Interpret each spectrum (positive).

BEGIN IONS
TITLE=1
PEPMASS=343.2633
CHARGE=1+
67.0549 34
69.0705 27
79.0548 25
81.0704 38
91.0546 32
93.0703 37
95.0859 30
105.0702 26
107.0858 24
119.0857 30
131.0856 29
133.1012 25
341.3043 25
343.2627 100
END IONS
Formula candidates: C23H35O2+ (95% of fragment height). Under C23H35O2+: fragments: 133.1012 C10H13+, 131.0856 C10H11+, 119.0857 C9H11+, 107.0858 C8H11+, 105.0702 C8H9+, 95.0859 C7H11+, 93.0703 C7H9+, 91.0546 C7H7+, 81.0704 C6H9+, 79.0548 C6H7+, 69.0705 C5H9+, 67.0549 C5H7+. RT = 3.4 min

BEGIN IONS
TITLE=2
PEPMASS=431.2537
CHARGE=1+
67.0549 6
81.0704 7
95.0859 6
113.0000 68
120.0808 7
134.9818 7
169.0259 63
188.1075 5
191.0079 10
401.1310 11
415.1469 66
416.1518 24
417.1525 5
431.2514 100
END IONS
Fragments with one fitting formula: 120.0808 C8H10N+, 95.0859 C7H11+, 81.0704 C6H9+, 67.0549 C5H7+. RT = 3.4 min

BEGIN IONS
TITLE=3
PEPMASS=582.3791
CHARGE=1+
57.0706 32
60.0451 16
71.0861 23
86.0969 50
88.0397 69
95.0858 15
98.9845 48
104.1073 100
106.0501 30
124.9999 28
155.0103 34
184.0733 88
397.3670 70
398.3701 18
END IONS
A weak lead: LPS 22:0, C28H56NO9P, [M+H]+. RT = 3.4 min.
Annotated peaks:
- 57.0706 C4H9+
- 60.0451 C2H6NO+
- 71.0861 C5H11+
- 86.0969 C5H12N+
- 88.0397 C3H6NO2+
- 95.0858 C7H11+
- 98.9845 H4O4P+
- 104.1073 C5H14NO+
- 106.0501 C3H8NO3+
- 124.9999 C2H6O4P+
- 155.0103 C3H8O5P+
- 184.0733 C5H15NO4P+
- 397.3670 C25H49O3+

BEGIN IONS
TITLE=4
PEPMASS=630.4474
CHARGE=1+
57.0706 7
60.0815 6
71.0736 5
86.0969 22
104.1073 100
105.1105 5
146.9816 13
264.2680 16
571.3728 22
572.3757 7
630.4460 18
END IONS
A weak lead: LPC 24:0, C32H66NO7P, [M+Na]+. RT = 3.5 min.
Annotated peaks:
- 57.0706 C4H9+
- 60.0815 C3H10N+
- 86.0969 C5H12N+
- 104.1073 C5H14NO+
- 146.9816 C2H5NaO4P+
- 264.2680 C16H35NNa+
- 571.3728 C29H57NaO7P+ (loss of C3H9N)
- 630.4460 C32H66NNaO7P+ (precursor)

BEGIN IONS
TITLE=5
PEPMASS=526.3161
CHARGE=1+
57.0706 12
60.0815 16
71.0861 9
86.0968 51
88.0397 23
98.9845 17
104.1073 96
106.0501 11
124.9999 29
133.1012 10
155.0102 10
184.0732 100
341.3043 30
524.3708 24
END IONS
A weak lead: LPS 18:0, C24H48NO9P, [M+H]+. RT = 3.5 min.
Annotated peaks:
- 57.0706 C4H9+
- 60.0815 C3H10N+
- 71.0861 C5H11+
- 86.0968 C5H12N+
- 88.0397 C3H6NO2+
- 98.9845 H4O4P+
- 104.1073 C5H14NO+
- 106.0501 C3H8NO3+
- 124.9999 C2H6O4P+
- 133.1012 C10H13+
- 155.0102 C3H8O5P+
- 184.0732 C5H15NO4P+

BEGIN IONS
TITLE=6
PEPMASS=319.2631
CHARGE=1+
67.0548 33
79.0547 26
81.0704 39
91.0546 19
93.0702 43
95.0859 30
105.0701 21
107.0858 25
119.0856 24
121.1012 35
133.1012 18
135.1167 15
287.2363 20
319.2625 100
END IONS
A weak lead: FA 20:3;O methyl ester, C21H36O3, [M+H-H2O]+. RT = 3.5 min.
Annotated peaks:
- 67.0548 C5H7+
- 79.0547 C6H7+
- 81.0704 C6H9+
- 91.0546 C7H7+
- 93.0702 C7H9+
- 95.0859 C7H11+
- 105.0701 C8H9+
- 107.0858 C8H11+
- 119.0856 C9H11+
- 121.1012 C9H13+
- 133.1012 C10H13+
- 135.1167 C10H15+
- 319.2625 C21H35O2+ (precursor)

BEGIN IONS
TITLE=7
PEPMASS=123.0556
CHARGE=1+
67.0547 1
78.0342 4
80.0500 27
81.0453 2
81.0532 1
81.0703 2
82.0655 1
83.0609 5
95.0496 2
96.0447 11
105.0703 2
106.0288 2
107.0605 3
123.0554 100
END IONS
Likely Nicotinamide, NC(=O)c1cccnc1 or a close isomer (C6H6N2O, [M+H]+). Likely class: Pyridines and derivatives. RT = 3.5 min.
Possible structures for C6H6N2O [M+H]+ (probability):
- Nicotinamide, NC(=O)c1cccnc1 47%
- other 53%
Annotated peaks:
- 67.0547 C5H7+ (loss of CN2O)
- 78.0342 C5H4N+ (loss of CH3NO)
- 80.0500 C5H6N+ (loss of HNCO)
- 81.0453 C4H5N2+ (loss of C2H2O)
- 96.0447 C5H6NO+ (loss of HCN)
- 106.0288 C6H4NO+ (loss of NH3)
- 123.0554 C6H7N2O+ (precursor)

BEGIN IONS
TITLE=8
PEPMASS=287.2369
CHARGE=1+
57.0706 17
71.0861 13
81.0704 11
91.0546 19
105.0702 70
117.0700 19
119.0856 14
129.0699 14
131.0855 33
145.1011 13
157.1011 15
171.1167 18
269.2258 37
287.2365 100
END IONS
C20H31O+; most likely C20H32O2 as [M+H-H2O]+. No structure assigned. RT = 3.5 min.
Annotated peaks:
- 57.0706 C4H9+
- 71.0861 C5H11+
- 81.0704 C6H9+
- 91.0546 C7H7+
- 105.0702 C8H9+
- 117.0700 C9H9+
- 119.0856 C9H11+
- 129.0699 C10H9+
- 131.0855 C10H11+
- 145.1011 C11H13+
- 157.1011 C12H13+
- 171.1167 C13H15+
- 287.2365 C20H31O+ (precursor)

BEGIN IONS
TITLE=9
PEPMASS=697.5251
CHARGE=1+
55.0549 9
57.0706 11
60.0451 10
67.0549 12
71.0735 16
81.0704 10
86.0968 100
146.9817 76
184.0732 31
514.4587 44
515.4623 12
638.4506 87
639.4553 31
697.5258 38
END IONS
C37H75N2NaO6P+; most likely C37H75N2O6P as [M+Na]+. No structure assigned. RT = 3.5 min.
Annotated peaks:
- 55.0549 C4H7+
- 57.0706 C4H9+
- 60.0451 C2H6NO+
- 67.0549 C5H7+
- 81.0704 C6H9+
- 86.0968 C5H12N+
- 146.9817 C2H5NaO4P+
- 514.4587 C32H61NNaO2+
- 697.5258 C37H75N2NaO6P+ (precursor)

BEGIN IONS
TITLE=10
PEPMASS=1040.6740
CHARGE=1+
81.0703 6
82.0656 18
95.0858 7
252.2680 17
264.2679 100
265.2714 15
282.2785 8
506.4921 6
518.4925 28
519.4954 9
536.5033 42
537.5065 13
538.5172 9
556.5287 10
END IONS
C52H98NO19+; most likely C52H97NO19 as [M+H]+. No structure assigned. RT = 3.5 min

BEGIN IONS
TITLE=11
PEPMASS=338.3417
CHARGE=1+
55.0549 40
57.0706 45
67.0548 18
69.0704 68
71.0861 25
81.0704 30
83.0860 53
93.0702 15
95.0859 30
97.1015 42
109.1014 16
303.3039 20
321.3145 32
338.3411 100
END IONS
C22H44NO+; most likely C22H43NO as [M+H]+. No structure assigned. Likely class: Fatty Acyls. RT = 3.5 min.
Annotated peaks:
- 55.0549 C4H7+
- 57.0706 C4H9+
- 67.0548 C5H7+
- 69.0704 C5H9+
- 71.0861 C5H11+
- 81.0704 C6H9+
- 83.0860 C6H11+
- 93.0702 C7H9+
- 95.0859 C7H11+
- 97.1015 C7H13+
- 109.1014 C8H13+
- 338.3411 C22H44NO+ (precursor)

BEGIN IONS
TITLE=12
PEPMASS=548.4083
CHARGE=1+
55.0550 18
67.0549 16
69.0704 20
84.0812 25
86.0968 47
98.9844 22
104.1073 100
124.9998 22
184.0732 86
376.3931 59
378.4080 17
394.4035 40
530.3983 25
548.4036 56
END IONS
Precursor loses H2O to 530.3983. Fragments with one fitting formula: 104.1073 C5H14NO+, 86.0968 C5H12N+, 84.0812 C5H10N+, 69.0704 C5H9+, 67.0549 C5H7+, 55.0550 C4H7+. RT = 3.5 min

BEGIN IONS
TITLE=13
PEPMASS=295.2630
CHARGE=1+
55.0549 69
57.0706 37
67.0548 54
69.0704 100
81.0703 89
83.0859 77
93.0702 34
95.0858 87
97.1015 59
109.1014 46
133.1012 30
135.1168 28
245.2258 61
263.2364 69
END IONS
A weak lead: FA 18:1;O methyl ester, C19H36O3, [M+H-H2O]+. RT = 3.5 min.
Annotated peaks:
- 55.0549 C4H7+
- 57.0706 C4H9+
- 67.0548 C5H7+
- 69.0704 C5H9+
- 81.0703 C6H9+
- 83.0859 C6H11+
- 93.0702 C7H9+
- 95.0858 C7H11+
- 97.1015 C7H13+
- 109.1014 C8H13+
- 133.1012 C10H13+
- 135.1168 C10H15+

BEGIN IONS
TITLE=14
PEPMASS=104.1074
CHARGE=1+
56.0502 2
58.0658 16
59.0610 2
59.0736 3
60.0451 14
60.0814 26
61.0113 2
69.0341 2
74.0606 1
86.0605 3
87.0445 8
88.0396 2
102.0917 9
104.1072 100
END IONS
Tentative composition C5H14NO+. Possibly formed in the source. RT = 3.5 min.
Annotated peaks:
- 56.0502 C3H6N+ (loss of C2H8O)
- 58.0658 C3H8N+ (loss of C2H6O)
- 60.0451 C2H6NO+ (loss of C3H8)
- 60.0814 C3H10N+ (loss of C2H4O)
- 74.0606 C3H8NO+ (loss of C2H6)
- 104.1072 C5H14NO+ (precursor)

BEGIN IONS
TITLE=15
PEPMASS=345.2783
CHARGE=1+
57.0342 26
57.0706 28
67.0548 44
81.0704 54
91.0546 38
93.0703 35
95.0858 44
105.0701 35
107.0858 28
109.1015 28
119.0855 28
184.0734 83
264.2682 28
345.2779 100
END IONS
Fragments with one fitting formula: 119.0855 C9H11+, 109.1015 C8H13+, 107.0858 C8H11+, 105.0701 C8H9+, 95.0858 C7H11+, 93.0703 C7H9+, 91.0546 C7H7+, 81.0704 C6H9+, 67.0548 C5H7+, 57.0706 C4H9+, 57.0342 C3H5O+. RT = 3.5 min

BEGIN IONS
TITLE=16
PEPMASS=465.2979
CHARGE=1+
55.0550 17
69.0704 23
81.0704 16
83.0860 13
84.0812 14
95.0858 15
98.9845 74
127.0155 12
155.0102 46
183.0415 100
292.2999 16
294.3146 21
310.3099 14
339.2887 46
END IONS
Fragments with one fitting formula: 95.0858 C7H11+, 84.0812 C5H10N+, 83.0860 C6H11+, 81.0704 C6H9+, 69.0704 C5H9+, 55.0550 C4H7+. RT = 3.6 min

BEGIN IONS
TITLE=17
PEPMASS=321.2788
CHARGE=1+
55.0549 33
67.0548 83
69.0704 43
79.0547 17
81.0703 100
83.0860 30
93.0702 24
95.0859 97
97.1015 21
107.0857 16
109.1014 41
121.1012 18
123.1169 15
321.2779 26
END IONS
A weak lead: FA 20:2;O methyl ester, C21H38O3, [M+H-H2O]+. RT = 3.6 min.
Annotated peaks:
- 55.0549 C4H7+
- 67.0548 C5H7+
- 69.0704 C5H9+
- 79.0547 C6H7+
- 81.0703 C6H9+
- 83.0860 C6H11+
- 93.0702 C7H9+
- 95.0859 C7H11+
- 97.1015 C7H13+
- 107.0857 C8H11+
- 109.1014 C8H13+
- 121.1012 C9H13+
- 123.1169 C9H15+
- 321.2779 C21H37O2+ (precursor)

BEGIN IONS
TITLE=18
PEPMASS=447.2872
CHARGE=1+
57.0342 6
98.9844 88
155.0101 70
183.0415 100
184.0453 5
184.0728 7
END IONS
Tentative composition C23H44O6P+. This ion alone may not settle the call. RT = 3.6 min.
Annotated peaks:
- 57.0342 C3H5O+
- 98.9844 H4O4P+
- 155.0101 C3H8O5P+
- 183.0415 C5H12O5P+

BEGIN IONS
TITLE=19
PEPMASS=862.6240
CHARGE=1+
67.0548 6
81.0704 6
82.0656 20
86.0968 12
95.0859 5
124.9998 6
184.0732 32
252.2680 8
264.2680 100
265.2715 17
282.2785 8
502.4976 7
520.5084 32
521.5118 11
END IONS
Fragments with one fitting formula: 86.0968 C5H12N+, 82.0656 C5H8N+, 81.0704 C6H9+, 67.0548 C5H7+. RT = 3.6 min

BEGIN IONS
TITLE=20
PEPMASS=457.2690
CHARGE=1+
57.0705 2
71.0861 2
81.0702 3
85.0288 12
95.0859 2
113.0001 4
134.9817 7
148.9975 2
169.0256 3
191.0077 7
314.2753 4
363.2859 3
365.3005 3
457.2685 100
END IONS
Tentative composition C22H43NaO6P+. This ion alone may not settle the call. RT = 3.6 min.
Annotated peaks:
- 57.0705 C4H9+
- 71.0861 C5H11+
- 81.0702 C6H9+
- 85.0288 C4H5O2+
- 95.0859 C7H11+
- 134.9817 CH5NaO4P+
- 148.9975 C2H7NaO4P+
- 191.0077 C4H9NaO5P+
- 457.2685 C22H43NaO6P+ (precursor)

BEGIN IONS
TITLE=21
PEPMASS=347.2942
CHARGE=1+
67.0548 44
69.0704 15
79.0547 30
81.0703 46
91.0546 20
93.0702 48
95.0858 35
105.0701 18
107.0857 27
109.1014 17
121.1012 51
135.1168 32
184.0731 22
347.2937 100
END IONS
Fragments with one fitting formula: 135.1168 C10H15+, 121.1012 C9H13+, 109.1014 C8H13+, 107.0857 C8H11+, 105.0701 C8H9+, 95.0858 C7H11+, 93.0702 C7H9+, 91.0546 C7H7+, 81.0703 C6H9+, 79.0547 C6H7+, 69.0704 C5H9+, 67.0548 C5H7+. RT = 3.6 min

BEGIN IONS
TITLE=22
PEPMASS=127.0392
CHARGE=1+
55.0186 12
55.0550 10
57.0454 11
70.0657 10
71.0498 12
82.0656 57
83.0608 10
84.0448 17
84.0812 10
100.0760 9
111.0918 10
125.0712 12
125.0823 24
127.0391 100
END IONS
Fragments with one fitting formula: 71.0498 C4H7O+, 57.0454 C2H5N2+, 55.0550 C4H7+, 55.0186 C3H3O+. RT = 3.6 min

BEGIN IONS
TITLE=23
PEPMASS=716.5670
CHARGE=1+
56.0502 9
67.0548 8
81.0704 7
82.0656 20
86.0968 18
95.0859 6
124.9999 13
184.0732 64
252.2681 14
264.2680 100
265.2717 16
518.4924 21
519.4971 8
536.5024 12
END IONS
Precursor loses C6H12O6 to 536.5024. Fragments with one fitting formula: 95.0859 C7H11+, 86.0968 C5H12N+, 82.0656 C5H8N+, 81.0704 C6H9+, 67.0548 C5H7+, 56.0502 C3H6N+. RT = 3.6 min

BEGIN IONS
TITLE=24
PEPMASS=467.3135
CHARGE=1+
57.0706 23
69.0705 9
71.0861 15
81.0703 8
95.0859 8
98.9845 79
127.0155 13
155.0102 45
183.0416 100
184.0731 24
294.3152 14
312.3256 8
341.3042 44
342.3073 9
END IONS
C23H48O7P+; most likely C23H47O7P as [M+H]+. No structure assigned. RT = 3.7 min.
Possible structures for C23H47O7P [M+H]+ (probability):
- CCCCCCCCCCCCCCCCCC(=O)OCC(O)COP(=O)(O)OCC (in silico) 17%
- other 83%
Annotated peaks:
- 57.0706 C4H9+
- 69.0705 C5H9+
- 71.0861 C5H11+
- 81.0703 C6H9+
- 95.0859 C7H11+
- 98.9845 H4O4P+
- 127.0155 C2H8O4P+
- 155.0102 C3H8O5P+
- 183.0416 C5H12O5P+
- 184.0731 C9H12O4+•

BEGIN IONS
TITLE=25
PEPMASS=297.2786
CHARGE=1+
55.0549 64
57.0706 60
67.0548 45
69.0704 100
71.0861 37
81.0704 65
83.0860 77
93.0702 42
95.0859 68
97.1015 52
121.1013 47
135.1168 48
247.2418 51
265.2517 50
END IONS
A weak lead: FA 18:1 methyl ester, C19H36O2, [M+H]+. RT = 3.7 min.
Annotated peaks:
- 55.0549 C4H7+
- 57.0706 C4H9+
- 67.0548 C5H7+
- 69.0704 C5H9+
- 71.0861 C5H11+
- 81.0704 C6H9+
- 83.0860 C6H11+
- 93.0702 C7H9+
- 95.0859 C7H11+
- 97.1015 C7H13+
- 121.1013 C9H13+
- 135.1168 C10H15+
- 247.2418 C18H31+ (loss of CH6O2)

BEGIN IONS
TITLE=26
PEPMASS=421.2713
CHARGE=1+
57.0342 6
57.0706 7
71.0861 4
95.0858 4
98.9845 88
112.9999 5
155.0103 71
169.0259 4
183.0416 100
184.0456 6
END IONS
Tentative composition C21H42O6P+. RT = 3.7 min.
Annotated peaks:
- 57.0342 C3H5O+
- 57.0706 C4H9+
- 71.0861 C5H11+
- 95.0858 C7H11+
- 98.9845 H4O4P+
- 112.9999 CH6O4P+
- 155.0103 C3H8O5P+
- 169.0259 C4H10O5P+
- 183.0416 C5H12O5P+

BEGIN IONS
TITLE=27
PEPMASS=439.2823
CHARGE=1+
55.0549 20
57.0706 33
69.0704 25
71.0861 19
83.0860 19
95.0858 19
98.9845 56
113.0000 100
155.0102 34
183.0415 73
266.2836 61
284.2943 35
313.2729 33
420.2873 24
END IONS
Fragments with one fitting formula: 95.0858 C7H11+, 83.0860 C6H11+, 71.0861 C5H11+, 69.0704 C5H9+, 57.0706 C4H9+, 55.0549 C4H7+. RT = 3.7 min

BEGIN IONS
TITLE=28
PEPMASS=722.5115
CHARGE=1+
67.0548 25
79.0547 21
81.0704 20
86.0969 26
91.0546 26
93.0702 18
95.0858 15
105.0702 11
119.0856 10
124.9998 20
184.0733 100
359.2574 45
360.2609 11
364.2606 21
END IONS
Tentative composition C41H73NO7P+. Likely class: Glycerophospholipids. RT = 3.7 min.
Annotated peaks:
- 67.0548 C5H7+
- 79.0547 C6H7+
- 81.0704 C6H9+
- 86.0969 C5H12N+
- 91.0546 C7H7+
- 93.0702 C7H9+
- 95.0858 C7H11+
- 105.0702 C8H9+
- 119.0856 C9H11+
- 124.9998 C2H6O4P+
- 184.0733 C5H15NO4P+
- 359.2574 C23H35O3+
- 364.2606 C18H39NO4P+

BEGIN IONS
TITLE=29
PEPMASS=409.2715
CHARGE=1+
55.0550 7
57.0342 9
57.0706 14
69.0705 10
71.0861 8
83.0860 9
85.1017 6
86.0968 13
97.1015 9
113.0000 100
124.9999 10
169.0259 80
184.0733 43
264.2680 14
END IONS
Fragments with one fitting formula: 97.1015 C7H13+, 86.0968 C5H12N+, 85.1017 C6H13+, 83.0860 C6H11+, 71.0861 C5H11+, 69.0705 C5H9+, 57.0706 C4H9+, 57.0342 C3H5O+, 55.0550 C4H7+. RT = 3.7 min

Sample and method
Species: Mus musculus
MS platform: Q Exactive Plus
Material: large intestine tissue
Intestine segment position: C
Time: 10 days of treatment
Treatment: carnitine
Health: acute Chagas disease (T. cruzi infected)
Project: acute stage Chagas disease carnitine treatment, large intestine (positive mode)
